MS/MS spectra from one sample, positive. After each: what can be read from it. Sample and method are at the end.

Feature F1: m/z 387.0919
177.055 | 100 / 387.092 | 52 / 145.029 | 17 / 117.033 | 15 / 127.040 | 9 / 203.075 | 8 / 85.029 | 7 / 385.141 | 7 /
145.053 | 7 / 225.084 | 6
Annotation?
Likely formula C16H18O11 ([M+H]+, ion C16H19O11+). A better scan would help confirm this. (p = 0.92). Elutes at 1.5 min.
Candidates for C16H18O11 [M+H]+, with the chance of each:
  0.26 O-Feruloylgalactaric acid, COc1cc(C=CC(=O)OC(C(=O)O)C(O)C(O)C(O)C(=O)O)ccc1O
  0.74 something else
Peaks:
  85.029 C4H5O2+
  117.033 C8H5O+
  127.040 C6H7O3+
  145.029 C9H5O2+
  177.055 C10H9O3+
  387.092 precursor

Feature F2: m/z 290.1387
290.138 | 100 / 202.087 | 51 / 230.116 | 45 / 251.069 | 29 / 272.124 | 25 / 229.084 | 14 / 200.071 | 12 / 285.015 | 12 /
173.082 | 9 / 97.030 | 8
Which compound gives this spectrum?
Likely formula C16H19NO4 ([M+H]+, ion C16H20NO4+). Elutes at 1.8 min.

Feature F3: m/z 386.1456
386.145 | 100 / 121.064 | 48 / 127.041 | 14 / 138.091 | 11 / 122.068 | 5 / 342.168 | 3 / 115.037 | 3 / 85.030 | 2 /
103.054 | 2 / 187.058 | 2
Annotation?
Likely formula C17H23NO9 ([M+H]+, ion C17H24NO9+). (p = 0.89). Elutes at 1.2 min.
Candidates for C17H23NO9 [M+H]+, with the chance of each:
  0.20 NCCc1ccc(OC2OC(COC(=O)CC(=O)O)C(O)C(O)C2O)cc1 (in silico)
  0.80 something else
Peaks:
  103.054 C8H7+
  121.064 C8H9O+
  127.041 C6H7O3+
  138.091 C8H12NO+
  386.145 precursor

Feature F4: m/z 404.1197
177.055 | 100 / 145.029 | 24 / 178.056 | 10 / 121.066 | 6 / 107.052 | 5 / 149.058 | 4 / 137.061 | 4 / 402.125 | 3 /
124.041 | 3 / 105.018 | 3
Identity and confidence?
Likely O-Feruloylgalactaric acid, COc1cc(C=CC(=O)OC(C(=O)O)C(O)C(O)C(O)C(=O)O)ccc1O (C16H18O11, [M+NH4]+). (p = 0.78). Elutes at 1.6 min.
Candidates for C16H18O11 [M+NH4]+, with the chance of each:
  0.78 O-Feruloylgalactaric acid, COc1cc(C=CC(=O)OC(C(=O)O)C(O)C(O)C(O)C(=O)O)ccc1O
  0.22 something else
Peaks:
  121.066 C8H9O+
  145.029 C9H5O2+
  177.055 C10H9O3+ feruloyl acylium

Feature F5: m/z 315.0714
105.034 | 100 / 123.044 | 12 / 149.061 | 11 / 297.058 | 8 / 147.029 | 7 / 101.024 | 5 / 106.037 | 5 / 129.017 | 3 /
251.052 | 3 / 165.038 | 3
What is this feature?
Tentatively 2-benzoyloxy-3,4,5-trihydroxyhexanedioic acid, O=C(OC(C(=O)O)C(O)C(O)C(O)C(=O)O)c1ccccc1 (C13H14O9, [M+H]+). (p = 0.65). Elutes at 1.8 min.
Candidates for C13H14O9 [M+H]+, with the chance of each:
  0.65 2-benzoyloxy-3,4,5-trihydroxyhexanedioic acid, O=C(OC(C(=O)O)C(O)C(O)C(O)C(=O)O)c1ccccc1
  0.35 something else
Peaks:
  101.024 C4H5O3+
  105.034 C7H5O+
  123.044 C7H7O2+
  147.029 C5H7O5+
  149.061 C9H9O2+

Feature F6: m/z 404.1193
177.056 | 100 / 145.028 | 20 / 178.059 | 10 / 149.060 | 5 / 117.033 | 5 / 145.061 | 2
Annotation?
Likely O-Feruloylgalactaric acid, COc1cc(C=CC(=O)OC(C(=O)O)C(O)C(O)C(O)C(=O)O)ccc1O (C16H18O11, [M+NH4]+). Likely class: Organooxygen compounds. (p = 0.81). Elutes at 1.6 min.
Candidates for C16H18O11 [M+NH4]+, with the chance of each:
  0.81 O-Feruloylgalactaric acid, COc1cc(C=CC(=O)OC(C(=O)O)C(O)C(O)C(O)C(=O)O)ccc1O
  0.19 something else
Peaks:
  117.033 C8H5O+
  145.028 C9H5O2+
  149.060 C9H9O2+ (*C=Cc1ccc(O)c(OC)c1)
  177.056 C10H9O3+ feruloyl acylium

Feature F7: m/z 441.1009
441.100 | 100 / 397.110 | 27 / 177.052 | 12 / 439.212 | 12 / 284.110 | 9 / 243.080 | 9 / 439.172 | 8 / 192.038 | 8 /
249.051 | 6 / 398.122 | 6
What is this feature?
Best ion formula, uncertain: C17H22NaO12+. A better scan would help confirm this. (p = 0.82). Elutes at 1.6 min.
Peaks:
  177.052 C8H10NaO3+
  397.110 C16H22NaO10+
  441.100 precursor

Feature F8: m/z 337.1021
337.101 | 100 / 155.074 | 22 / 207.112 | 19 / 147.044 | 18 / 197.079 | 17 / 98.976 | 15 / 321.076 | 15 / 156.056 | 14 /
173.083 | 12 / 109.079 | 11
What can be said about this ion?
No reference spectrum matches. No confident formula. Elutes at 1.4 min.

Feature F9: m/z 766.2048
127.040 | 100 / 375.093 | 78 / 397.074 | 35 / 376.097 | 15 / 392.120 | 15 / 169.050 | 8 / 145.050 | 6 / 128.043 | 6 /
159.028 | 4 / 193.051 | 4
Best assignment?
Best ion formula, uncertain: C30H40NO22+. Another ion of the same compound would help confirm this. (p = 0.78). Elutes at 1.2 min.
Peaks:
  127.040 C6H7O3+
  145.050 C6H9O4+
  159.028 C6H7O5+
  169.050 C8H9O4+
  193.051 C10H9O4+
  375.093 C15H19O11+
  392.120 C15H22NO11+

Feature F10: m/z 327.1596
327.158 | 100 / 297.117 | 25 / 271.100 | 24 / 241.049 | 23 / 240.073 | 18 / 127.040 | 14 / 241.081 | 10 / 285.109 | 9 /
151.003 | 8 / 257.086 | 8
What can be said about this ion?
Likely formula C20H22O4 ([M+H]+, ion C20H23O4+). Elutes at 1.1 min.

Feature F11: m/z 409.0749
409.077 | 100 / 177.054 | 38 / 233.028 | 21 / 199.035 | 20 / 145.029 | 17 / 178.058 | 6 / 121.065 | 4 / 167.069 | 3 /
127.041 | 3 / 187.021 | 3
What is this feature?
Likely O-Feruloylgalactaric acid, COc1cc(C=CC(=O)OC(C(=O)O)C(O)C(O)C(O)C(=O)O)ccc1O (C16H18O11, [M+Na]+). Likely class: Organooxygen compounds. (p = 0.81). Elutes at 1.6 min.
Candidates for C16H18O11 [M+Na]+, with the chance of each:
  0.81 O-Feruloylgalactaric acid, COc1cc(C=CC(=O)OC(C(=O)O)C(O)C(O)C(O)C(=O)O)ccc1O
  0.19 something else
Peaks:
  121.065 C8H9O+
  145.029 C9H5O2+
  167.069 C7H12NaO3+
  177.054 C10H9O3+ feruloyl acylium
  187.021 C5H8NaO6+
  409.077 precursor

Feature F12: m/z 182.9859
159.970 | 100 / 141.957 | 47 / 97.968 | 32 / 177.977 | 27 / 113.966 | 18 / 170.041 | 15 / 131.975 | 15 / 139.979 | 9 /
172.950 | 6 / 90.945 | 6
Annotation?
Likely inorganic or metal-containing ion. (p = 0.80). Elutes at 1.3 min.

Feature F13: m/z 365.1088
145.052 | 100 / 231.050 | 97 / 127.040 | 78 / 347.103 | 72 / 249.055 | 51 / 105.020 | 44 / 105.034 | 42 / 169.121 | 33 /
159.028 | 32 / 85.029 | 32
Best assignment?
Best ion formula, uncertain: C14H21O11+. A better scan would help confirm this. Elutes at 1.5 min.

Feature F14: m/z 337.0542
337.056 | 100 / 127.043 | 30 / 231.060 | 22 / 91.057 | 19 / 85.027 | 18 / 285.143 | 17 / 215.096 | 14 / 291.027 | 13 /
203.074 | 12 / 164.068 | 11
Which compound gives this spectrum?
Best ion formula, uncertain: C14H10N4NaO5+. Another ion of the same compound would help confirm this. Elutes at 1.3 min.

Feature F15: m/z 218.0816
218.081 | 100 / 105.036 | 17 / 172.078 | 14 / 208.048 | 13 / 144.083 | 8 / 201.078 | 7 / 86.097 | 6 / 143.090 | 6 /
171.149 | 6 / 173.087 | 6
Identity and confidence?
The ion is C12H12NO3+. A better scan would help confirm this. Elutes at 1.7 min.

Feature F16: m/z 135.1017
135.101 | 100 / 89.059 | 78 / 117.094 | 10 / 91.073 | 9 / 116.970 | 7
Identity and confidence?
Likely 2-(2-Ethoxyethoxy)ethanol, CCOCCOCCO (C6H14O3, [M+H]+). Likely class: Organooxygen compounds. (p = 0.80). Elutes at 1.4 min.
Candidates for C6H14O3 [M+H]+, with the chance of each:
  0.80 2-(2-Ethoxyethoxy)ethanol, CCOCCOCCO
  0.20 something else
Peaks:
  89.059 C4H9O2+
  135.101 precursor

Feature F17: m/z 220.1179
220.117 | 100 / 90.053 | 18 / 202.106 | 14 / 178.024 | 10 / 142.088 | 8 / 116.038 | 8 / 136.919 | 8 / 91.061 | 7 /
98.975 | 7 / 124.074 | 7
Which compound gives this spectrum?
Likely formula C9H17NO5 ([M+H]+, ion C9H18NO5+). Elutes at 1.2 min.

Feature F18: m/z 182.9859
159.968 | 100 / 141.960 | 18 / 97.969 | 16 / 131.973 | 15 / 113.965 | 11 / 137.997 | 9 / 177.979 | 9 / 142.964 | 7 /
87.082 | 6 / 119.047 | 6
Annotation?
Likely inorganic or metal-containing ion. (p = 0.80). Elutes at 1.3 min.

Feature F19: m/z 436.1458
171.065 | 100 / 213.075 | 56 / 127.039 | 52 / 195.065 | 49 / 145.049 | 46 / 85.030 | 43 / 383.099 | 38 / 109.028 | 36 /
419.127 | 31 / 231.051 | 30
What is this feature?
The ion is C17H26NO12+. Likely class: Organooxygen compounds. A better scan would help confirm this. (p = 0.97). Elutes at 1.6 min.
Peaks:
  85.030 C4H5O2+
  109.028 C6H5O2+
  127.039 C6H7O3+
  145.049 C6H9O4+
  171.065 C8H11O4+
  195.065 C10H11O4+
  213.075 C10H13O5+
  231.051 C9H11O7+
  383.099 C17H19O10+

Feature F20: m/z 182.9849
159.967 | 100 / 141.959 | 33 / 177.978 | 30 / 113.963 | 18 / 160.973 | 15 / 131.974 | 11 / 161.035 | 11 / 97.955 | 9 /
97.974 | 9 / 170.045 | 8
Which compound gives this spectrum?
Likely inorganic or metal-containing ion. (p = 0.80). Elutes at 1.1 min.

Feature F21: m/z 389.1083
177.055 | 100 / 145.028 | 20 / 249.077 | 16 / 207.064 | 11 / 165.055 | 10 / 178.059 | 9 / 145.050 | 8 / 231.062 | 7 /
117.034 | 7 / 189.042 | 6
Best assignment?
Best ion formula, uncertain: C16H21O11+. (p = 0.53). Elutes at 1.6 min.
Peaks:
  117.034 C8H5O+
  145.028 C9H5O2+
  145.050 C6H9O4+
  165.055 C9H9O3+
  177.055 C10H9O3+
  249.077 C13H13O5+

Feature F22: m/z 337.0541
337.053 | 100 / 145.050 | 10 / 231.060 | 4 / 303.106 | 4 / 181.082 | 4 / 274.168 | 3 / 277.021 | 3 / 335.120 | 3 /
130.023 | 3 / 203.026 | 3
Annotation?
Best ion formula, uncertain: C13H14NaO9+. Another ion of the same compound would help confirm this. Elutes at 1.5 min.

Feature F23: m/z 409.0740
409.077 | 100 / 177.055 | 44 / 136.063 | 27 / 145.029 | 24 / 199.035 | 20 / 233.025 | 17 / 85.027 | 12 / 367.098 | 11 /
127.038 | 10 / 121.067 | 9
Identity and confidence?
[M+Na]+ of C16H18O11; a weak lead is O-Feruloylgalactaric acid, COc1cc(C=CC(=O)OC(C(=O)O)C(O)C(O)C(O)C(=O)O)ccc1O or something close to it. (p = 0.58). Elutes at 1.6 min.
Candidates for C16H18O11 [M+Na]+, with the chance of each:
  0.21 O-Feruloylgalactaric acid, COc1cc(C=CC(=O)OC(C(=O)O)C(O)C(O)C(O)C(=O)O)ccc1O
  0.79 something else
Peaks:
  127.038 C4H8NaO3+
  145.029 C9H5O2+
  177.055 C10H9O3+
  409.077 precursor

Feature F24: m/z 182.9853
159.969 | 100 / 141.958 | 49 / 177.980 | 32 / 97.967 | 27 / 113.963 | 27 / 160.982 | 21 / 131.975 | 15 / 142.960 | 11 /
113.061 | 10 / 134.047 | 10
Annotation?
Likely inorganic or metal-containing ion. (p = 0.80). Elutes at 1.3 min.

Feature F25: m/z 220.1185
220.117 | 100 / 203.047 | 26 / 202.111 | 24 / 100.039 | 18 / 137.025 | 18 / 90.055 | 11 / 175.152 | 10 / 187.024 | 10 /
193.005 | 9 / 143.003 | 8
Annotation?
The ion is C9H18NO5+. A better scan would help confirm this. Elutes at 1.2 min.

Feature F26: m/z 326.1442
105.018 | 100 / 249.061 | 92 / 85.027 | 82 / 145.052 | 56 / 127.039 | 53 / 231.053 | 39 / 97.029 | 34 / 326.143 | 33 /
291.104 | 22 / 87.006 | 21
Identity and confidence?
Best ion formula, uncertain: C12H24NO9+. A better scan would help confirm this. (p = 0.87). Elutes at 1.5 min.
Peaks:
  97.029 C5H5O2+
  105.018 C3H5O4+
  127.039 C6H7O3+
  249.061 C9H13O8+
  326.143 precursor

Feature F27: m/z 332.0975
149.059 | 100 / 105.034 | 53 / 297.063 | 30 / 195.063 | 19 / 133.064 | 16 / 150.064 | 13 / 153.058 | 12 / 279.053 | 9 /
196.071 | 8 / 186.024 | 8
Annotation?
Likely formula C13H14O9 ([M+NH4]+, ion C13H18NO9+). A better scan would help confirm this. (p = 0.93). Elutes at 1.8 min.
Candidates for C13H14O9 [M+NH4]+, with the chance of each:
  0.45 2-benzoyloxy-3,4,5-trihydroxyhexanedioic acid, O=C(OC(C(=O)O)C(O)C(O)C(O)C(=O)O)c1ccccc1
  0.04 O=C(OC(C(O)C(=O)O)C(O)C(O)C(=O)O)c1ccccc1 (in silico)
  0.51 something else
Peaks:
  105.034 C7H5O+
  133.064 C9H9O+
  149.059 C9H9O2+
  186.024 C3H8NO8+
  297.063 C13H13O8+

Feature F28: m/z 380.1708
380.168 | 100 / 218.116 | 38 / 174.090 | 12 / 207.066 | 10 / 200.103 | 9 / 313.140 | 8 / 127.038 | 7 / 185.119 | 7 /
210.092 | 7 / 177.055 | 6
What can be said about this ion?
Likely formula C19H25NO7 ([M+H]+, ion C19H26NO7+). A better scan would help confirm this. (p = 0.90). Elutes at 1.8 min.
Peaks:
  177.055 C10H9O3+
  185.119 C10H17O3+
  207.066 C11H11O4+
  218.116 C13H16NO2+

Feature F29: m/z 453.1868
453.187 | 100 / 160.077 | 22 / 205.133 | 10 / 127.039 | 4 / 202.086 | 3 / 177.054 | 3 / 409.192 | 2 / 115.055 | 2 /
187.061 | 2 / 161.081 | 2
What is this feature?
Likely formula C21H28N2O9 ([M+H]+, ion C21H29N2O9+). (p = 0.89). Elutes at 1.5 min.
Candidates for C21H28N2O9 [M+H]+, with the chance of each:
  0.12 CN(C)CCc1c[nH]c2ccc(OC3OC(COC(=O)CC(=O)O)C(O)C(O)C3O)cc12 (in silico)
  0.06 CN(C)CCc1c[nH]c2cccc(OC3OC(COC(=O)CC(=O)O)C(O)C(O)C3O)c12 (in silico)
  0.82 something else
Peaks:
  115.055 C9H7+
  127.039 C6H7O3+
  160.077 C10H10NO+
  177.054 C10H9O3+
  187.061 C8H11O5+
  202.086 C12H12NO2+
  205.133 C12H17N2O+
  453.187 precursor

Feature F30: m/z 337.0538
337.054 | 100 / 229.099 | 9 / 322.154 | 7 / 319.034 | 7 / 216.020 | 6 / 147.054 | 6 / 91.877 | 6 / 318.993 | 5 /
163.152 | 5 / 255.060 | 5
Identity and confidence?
Best ion formula, uncertain: C14H10N4NaO5+. Another ion of the same compound would help confirm this. Elutes at 1.3 min.

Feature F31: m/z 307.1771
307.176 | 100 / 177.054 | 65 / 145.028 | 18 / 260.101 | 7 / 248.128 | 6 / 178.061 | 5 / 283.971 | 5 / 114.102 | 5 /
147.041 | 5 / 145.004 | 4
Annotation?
Tentatively Feruloyl agmatine, COc1cc(C=CC(=O)NCCCCNC(=N)N)ccc1O (C15H22N4O3, [M+H]+). Likely class: Cinnamic acids and derivatives. (p = 0.52). Elutes at 1.7 min.
Candidates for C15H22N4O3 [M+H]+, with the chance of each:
  0.52 Feruloyl agmatine, COc1cc(C=CC(=O)NCCCCNC(=N)N)ccc1O
  0.48 something else
Peaks:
  114.102 C5H12N3+
  145.028 C9H5O2+
  177.054 C10H9O3+
  178.061 C8H8N3O2+
  248.128 C14H18NO3+
  307.176 precursor

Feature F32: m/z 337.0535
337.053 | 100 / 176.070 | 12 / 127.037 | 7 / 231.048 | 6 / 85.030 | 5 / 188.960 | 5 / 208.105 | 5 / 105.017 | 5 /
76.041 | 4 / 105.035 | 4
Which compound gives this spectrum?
Best ion formula, uncertain: C13H14NaO9+. Another ion of the same compound would help confirm this. Elutes at 1.5 min.

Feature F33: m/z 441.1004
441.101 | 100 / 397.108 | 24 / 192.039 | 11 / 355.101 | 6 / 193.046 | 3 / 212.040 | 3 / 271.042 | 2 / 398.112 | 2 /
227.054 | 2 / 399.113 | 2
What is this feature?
Best ion formula, uncertain: C17H22NaO12+. (p = 0.81). Elutes at 1.6 min.
Peaks:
  193.046 C8H10NaO4+
  271.042 C9H12NaO8+
  355.101 C14H20NaO9+
  397.108 C16H22NaO10+
  441.101 precursor

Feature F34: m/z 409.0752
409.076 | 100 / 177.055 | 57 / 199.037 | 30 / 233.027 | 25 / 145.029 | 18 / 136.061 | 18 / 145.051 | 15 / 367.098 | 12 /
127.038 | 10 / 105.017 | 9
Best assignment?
Likely O-Feruloylgalactaric acid, COc1cc(C=CC(=O)OC(C(=O)O)C(O)C(O)C(O)C(=O)O)ccc1O (C16H18O11, [M+Na]+). A better scan would help confirm this. (p = 0.80). Elutes at 1.6 min.
Candidates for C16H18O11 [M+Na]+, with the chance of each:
  0.80 O-Feruloylgalactaric acid, COc1cc(C=CC(=O)OC(C(=O)O)C(O)C(O)C(O)C(=O)O)ccc1O
  0.20 something else
Peaks:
  105.017 C3H5O4+
  127.038 C6H7O3+
  145.029 C9H5O2+
  145.051 C6H9O4+
  177.055 C10H9O3+ feruloyl acylium
  199.037 C10H8NaO3+
  233.027 C6H10NaO8+
  409.076 precursor

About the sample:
Sample origin: Citrus sinensis
Acquired on: maXis 4G
Preparation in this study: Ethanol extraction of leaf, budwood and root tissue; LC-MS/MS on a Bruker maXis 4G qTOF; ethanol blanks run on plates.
Genotype: rootstock Swingle
Disease rating: 2.5
Setting: orchard grove
Material: Budwood
Extract: ethanol
Strain: Valencia scion
Project: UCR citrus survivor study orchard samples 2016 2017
